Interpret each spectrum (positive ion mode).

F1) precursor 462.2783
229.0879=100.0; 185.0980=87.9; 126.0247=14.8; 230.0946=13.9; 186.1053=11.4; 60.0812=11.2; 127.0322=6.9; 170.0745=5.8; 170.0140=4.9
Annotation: Formula candidates: C25H40N3O3S+ 0.44. RT = 4.2 min

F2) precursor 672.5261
89.0597=100.0 = C4H9O2+; 133.0860=80.5 = C6H13O3+; 177.1116=13.0 = C8H17O4+; 87.0443=9.6 = C4H7O2+; 495.1218=4.7; 393.1695=4.5; 106.0089=3.8; 93.8965=3.7; 137.8649=3.5
Annotation: Ion C34H74NO11+, likely [M+NH4]+ of C34H70O11; structure open. Likely class: Organooxygen compounds. (p = 0.90). RT = 7.6 min.
Candidates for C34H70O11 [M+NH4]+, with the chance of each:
  CCCCCCCCCCCCCCOCCOCCOCCOCCOCCOCCOCCOCCOCCOCCO (0.28)
  CCCCCCCCCCCCC(C)OCCOCCOCCOCCOCCOCCOCCOCCOCCOCCO (in silico) (0.05)
  something else (0.67)

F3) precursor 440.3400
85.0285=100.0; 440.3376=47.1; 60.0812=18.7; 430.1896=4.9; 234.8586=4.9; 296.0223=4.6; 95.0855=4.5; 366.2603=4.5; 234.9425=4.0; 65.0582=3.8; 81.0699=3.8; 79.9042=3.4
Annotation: Not annotated. RT = 5.8 min

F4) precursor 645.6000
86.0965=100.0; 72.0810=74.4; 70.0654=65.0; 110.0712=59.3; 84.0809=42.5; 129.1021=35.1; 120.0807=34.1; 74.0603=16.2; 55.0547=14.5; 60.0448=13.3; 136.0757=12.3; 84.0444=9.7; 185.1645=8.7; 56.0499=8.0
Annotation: Not annotated. RT = 4.4 min

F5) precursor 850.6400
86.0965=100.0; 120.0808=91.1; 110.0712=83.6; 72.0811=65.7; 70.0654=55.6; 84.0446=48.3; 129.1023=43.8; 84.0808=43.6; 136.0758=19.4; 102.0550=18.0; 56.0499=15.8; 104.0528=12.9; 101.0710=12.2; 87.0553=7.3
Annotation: Not annotated. RT = 4.4 min

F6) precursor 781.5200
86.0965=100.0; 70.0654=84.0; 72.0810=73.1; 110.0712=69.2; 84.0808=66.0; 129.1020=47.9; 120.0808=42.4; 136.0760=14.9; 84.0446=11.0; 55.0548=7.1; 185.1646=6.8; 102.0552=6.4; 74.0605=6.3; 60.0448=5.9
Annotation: Unassigned. RT = 4.5 min

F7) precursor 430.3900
311.2939=100.0 = C20H39O2+; 430.3912=17.0 = C25H52NO4+ (precursor); 312.2983=12.7; 169.0267=5.9; 311.3277=4.3; 113.0002=3.9; 85.1017=3.6; 138.0351=3.2; 143.1458=2.8; 84.0804=2.5
Annotation: Ion formula C25H52NO4+; adduct and structure open. This scan alone may not settle the call. (p = 0.97). RT = 7.2 min

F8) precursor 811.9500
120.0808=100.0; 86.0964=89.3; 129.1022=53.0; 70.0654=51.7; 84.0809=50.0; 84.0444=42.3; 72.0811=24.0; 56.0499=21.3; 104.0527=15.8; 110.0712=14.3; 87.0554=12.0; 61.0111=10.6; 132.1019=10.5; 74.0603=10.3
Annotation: Unknown. RT = 4.0 min

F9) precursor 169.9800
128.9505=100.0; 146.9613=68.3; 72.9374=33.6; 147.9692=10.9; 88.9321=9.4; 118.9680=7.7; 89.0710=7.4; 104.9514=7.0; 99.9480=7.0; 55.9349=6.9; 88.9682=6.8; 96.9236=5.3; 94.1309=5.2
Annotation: Likely inorganic or metal-containing ion. (p = 0.80). RT = 9.8 min

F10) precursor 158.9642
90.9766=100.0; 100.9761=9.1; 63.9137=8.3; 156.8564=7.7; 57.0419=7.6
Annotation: Likely inorganic or metal-containing ion. (p = 0.65). RT = 10.9 min

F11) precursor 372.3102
85.0284=100.0 = C4H5O2+; 372.3095=47.1 = C21H42NO4+ (precursor); 60.0813=10.5 = C3H10N+; 151.8134=5.8; 189.8310=5.4; 71.0632=5.2; 342.7802=4.5
Annotation: Best ion formula, uncertain: C21H42NO4+. (p = 0.83). RT = 6.0 min

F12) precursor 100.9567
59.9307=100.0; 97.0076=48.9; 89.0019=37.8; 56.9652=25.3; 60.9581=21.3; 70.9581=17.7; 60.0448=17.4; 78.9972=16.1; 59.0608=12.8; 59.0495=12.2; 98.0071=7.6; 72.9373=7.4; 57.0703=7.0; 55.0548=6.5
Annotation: No annotation. RT = 3.4 min

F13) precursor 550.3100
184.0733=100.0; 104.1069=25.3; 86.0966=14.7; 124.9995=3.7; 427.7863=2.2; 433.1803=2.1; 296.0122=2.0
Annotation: Formula candidates: C26H45N3NaO8+ 0.08. RT = 4.8 min

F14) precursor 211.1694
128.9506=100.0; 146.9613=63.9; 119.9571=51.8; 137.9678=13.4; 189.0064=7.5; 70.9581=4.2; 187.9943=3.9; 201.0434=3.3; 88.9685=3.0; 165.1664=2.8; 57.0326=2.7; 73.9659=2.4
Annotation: Likely inorganic or metal-containing ion. (p = 0.80). RT = 7.9 min

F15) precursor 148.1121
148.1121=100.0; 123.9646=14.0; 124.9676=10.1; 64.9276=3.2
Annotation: Likely inorganic or metal-containing ion. (p = 0.80). RT = 9.6 min

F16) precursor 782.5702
184.0732=100.0 = C5H15NO4P+; 146.9819=13.7; 86.0966=11.4 = C5H12N+; 731.5609=8.1
Annotation: Probably PC 36:4, C44H80NO8P, as [M+H]+. (p = 0.86). RT = 9.2 min

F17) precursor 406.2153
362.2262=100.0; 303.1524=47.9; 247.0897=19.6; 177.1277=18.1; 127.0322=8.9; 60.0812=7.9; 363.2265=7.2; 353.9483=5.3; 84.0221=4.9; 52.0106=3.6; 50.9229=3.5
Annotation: Formula candidates: C21H32N3O3S+ 0.23. Neutral losses: CO2 to 362.2262. RT = 4.2 min

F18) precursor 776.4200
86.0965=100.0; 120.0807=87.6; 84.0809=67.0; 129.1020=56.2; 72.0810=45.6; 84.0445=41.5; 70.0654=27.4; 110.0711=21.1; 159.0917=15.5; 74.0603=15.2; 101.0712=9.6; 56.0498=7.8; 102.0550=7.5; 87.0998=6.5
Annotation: No annotation. RT = 4.1 min

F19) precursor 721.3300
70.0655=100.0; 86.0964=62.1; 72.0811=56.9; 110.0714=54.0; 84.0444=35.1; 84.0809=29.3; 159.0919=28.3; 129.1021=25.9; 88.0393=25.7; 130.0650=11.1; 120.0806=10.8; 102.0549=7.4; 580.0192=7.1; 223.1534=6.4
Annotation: Not annotated. RT = 4.0 min

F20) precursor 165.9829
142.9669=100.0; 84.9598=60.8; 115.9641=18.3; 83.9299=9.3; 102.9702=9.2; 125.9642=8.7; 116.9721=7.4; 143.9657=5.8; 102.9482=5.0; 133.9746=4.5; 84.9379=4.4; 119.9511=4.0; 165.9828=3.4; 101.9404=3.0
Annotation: Likely inorganic or metal-containing ion. (p = 0.80). RT = 5.3 min

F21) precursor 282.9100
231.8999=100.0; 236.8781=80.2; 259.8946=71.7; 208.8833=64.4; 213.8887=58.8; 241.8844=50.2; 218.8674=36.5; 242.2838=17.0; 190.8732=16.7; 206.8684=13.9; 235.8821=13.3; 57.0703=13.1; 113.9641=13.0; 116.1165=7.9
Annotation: Likely inorganic or metal-containing ion. (p = 0.80). RT = 9.0 min

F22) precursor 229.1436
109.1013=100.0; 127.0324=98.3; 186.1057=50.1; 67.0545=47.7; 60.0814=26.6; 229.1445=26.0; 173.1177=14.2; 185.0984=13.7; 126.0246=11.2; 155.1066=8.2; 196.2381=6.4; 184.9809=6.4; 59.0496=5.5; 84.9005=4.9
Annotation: Ion formula C12H21O4+; adduct and structure open. This scan alone may not settle the call. RT = 4.2 min

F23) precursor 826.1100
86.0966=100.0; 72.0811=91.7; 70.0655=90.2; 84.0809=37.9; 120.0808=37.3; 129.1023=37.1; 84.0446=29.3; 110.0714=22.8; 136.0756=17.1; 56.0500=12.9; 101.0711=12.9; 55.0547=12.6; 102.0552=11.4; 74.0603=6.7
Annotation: Unassigned. RT = 4.6 min

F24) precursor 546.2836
184.0734=100.0 = C5H15NO4P+; 104.1070=83.6 = C5H14NO+; 361.2737=35.1 = C23H37O3+; 185.0769=26.5; 86.0966=25.5 = C5H12N+; 105.1103=20.1; 81.0700=16.0 = C6H9+; 91.0541=15.1 = C7H7+; 79.0545=14.8 = C6H7+; 93.0700=14.0 = C7H9+; 67.0545=13.9 = C5H7+; 119.0860=13.8 = C9H11+; 107.0854=12.5 = C8H11+; 124.9998=11.1 = C2H6O4P+
Annotation: Tentatively the lipid LPS 20:4 (C26H44NO9P, [M+H]+). This scan alone may not settle the call. (p = 0.64). RT = 6.0 min

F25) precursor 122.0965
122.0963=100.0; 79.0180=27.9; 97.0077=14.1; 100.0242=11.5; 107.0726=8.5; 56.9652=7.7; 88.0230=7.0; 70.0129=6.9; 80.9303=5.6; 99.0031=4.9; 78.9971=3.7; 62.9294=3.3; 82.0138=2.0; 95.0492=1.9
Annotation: Ion formula C8H12N+; adduct and structure open. RT = 3.4 min

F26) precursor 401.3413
401.3421=100.0 = C27H45O2+ (precursor); 95.0856=27.7 = C7H11+; 81.0701=20.1 = C6H9+; 383.3337=10.5; 69.0701=7.6 = C5H9+; 93.0701=6.7 = C7H9+; 109.1011=6.5 = C8H13+; 83.0857=6.3 = C6H11+; 60.9476=5.1; 74.8767=4.5
Annotation: Tentatively 7-Oxocholesterol, CC(C)CCCC(C)C1CCC2C3C(=O)C=C4CC(O)CCC4(C)C3CCC12C or a related isomer (C27H44O2, [M+H]+). (p = 0.60). RT = 8.7 min

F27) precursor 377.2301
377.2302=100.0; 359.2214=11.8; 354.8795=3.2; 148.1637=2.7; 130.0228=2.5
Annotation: Best ion formula, uncertain: C20H34NaO5+. RT = 4.4 min

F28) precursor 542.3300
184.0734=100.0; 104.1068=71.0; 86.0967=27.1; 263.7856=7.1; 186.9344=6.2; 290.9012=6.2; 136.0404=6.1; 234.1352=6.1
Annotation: No confident match or formula. RT = 5.7 min

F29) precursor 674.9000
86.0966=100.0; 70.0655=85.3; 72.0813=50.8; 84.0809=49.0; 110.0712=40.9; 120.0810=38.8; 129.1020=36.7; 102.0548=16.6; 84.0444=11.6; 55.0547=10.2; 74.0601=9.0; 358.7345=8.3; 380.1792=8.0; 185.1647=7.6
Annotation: No annotation. RT = 4.7 min

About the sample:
Species: Mus musculus
Instrument: Q Exactive
Study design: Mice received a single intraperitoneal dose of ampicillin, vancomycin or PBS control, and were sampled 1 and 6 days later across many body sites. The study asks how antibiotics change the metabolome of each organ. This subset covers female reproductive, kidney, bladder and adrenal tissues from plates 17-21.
Sample: method: C18 reverse phase, positive ESI, Q Exactive; material: kidney; extract: methanol-water (1:1); sex: female
Data set: ABX 3D Mouse Plates 17-21
Tags: Antibiotics, mouse models
